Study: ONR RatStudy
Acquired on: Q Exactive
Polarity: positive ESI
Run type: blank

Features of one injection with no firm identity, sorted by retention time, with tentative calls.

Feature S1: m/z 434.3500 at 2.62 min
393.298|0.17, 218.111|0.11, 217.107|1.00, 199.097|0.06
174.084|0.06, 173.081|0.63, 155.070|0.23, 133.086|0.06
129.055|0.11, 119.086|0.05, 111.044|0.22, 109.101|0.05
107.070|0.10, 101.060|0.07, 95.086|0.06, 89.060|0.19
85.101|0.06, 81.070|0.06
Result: Formula candidates: C23H48NO6+, score 0.10.

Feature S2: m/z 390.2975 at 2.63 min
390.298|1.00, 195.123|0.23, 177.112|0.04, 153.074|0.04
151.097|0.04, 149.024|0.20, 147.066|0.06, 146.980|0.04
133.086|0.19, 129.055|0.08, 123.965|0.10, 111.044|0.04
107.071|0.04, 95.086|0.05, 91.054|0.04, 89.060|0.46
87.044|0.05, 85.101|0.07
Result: Ion formula probably C22H41NNaO3+. This ion alone may not settle the call. (p = 0.76).
Assigned peaks: m/z 85.101 C6H13+ | m/z 87.044 C4H7O2+ | m/z 91.054 C7H7+ | m/z 95.086 C7H11+ | m/z 107.071 C4H11O3+ | m/z 111.044 C6H7O2+ | m/z 129.055 C6H9O3+ | m/z 390.298 precursor

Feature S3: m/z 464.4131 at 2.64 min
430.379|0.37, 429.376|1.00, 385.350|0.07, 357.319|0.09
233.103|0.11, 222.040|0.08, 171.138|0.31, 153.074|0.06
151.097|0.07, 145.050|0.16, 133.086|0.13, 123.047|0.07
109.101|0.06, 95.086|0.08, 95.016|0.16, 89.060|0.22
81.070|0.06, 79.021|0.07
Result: Neutral losses: H2O + NH3 to 429.376.

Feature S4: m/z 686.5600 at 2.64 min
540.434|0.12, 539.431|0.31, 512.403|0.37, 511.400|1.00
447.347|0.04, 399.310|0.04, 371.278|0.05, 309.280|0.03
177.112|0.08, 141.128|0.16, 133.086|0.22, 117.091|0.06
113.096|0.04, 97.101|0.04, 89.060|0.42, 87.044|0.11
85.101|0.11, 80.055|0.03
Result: Formula candidates: C39H76NO8+, score 0.20.

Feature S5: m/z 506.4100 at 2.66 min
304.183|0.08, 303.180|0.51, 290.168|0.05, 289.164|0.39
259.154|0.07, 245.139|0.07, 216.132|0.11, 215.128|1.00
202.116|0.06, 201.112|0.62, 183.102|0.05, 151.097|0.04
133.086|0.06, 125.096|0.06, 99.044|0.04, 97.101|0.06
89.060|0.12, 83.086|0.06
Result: Not annotated.

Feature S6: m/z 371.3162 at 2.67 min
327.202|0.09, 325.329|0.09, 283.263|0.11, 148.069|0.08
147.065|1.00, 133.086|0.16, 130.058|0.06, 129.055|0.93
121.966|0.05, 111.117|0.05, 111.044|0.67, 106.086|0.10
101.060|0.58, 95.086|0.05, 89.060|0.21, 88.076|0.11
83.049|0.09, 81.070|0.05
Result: Likely Di(2-ethylhexyl) adipate, CCCCC(CC)COC(=O)CCCCC(=O)OCC(CC)CCCC (C22H42O4, [M+H]+). Class: Fatty Acyls. This scan alone may not settle the call. (p = 0.77).
Chance of each structure for C22H42O4 [M+H]+: Di(2-ethylhexyl) adipate, CCCCC(CC)COC(=O)CCCCC(=O)OCC(CC)CCCC: 77% | not listed: 23%
Assigned peaks: m/z 81.070 C6H9+ | m/z 83.049 C5H7O+ | m/z 95.086 C7H11+ | m/z 101.060 C5H9O2+ | m/z 111.044 C6H7O2+ | m/z 111.117 C8H15+ | m/z 129.055 C6H9O3+ | m/z 147.065 C6H11O4+ | m/z 283.263 C18H35O2+ (C4H8O2 lost)

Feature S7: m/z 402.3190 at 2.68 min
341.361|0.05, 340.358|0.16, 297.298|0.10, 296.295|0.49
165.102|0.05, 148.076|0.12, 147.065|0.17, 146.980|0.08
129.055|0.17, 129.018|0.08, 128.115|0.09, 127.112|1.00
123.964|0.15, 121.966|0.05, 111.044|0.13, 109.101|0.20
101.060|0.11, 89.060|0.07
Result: Ion formula probably C22H44NO5+. (p = 0.85).
Assigned peaks: m/z 101.060 C5H9O2+ | m/z 109.101 C8H13+ | m/z 111.044 C6H7O2+ | m/z 127.112 C8H15O+ | m/z 129.018 C5H5O4+ | m/z 129.055 C6H9O3+ | m/z 147.065 C6H11O4+ | m/z 296.295 C19H38NO+

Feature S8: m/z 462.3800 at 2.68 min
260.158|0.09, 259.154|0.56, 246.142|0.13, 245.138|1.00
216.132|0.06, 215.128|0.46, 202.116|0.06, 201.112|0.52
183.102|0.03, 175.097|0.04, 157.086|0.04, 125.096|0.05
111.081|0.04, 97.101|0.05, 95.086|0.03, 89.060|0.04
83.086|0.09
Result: Formula candidates: C25H52NO6+, score 0.13.
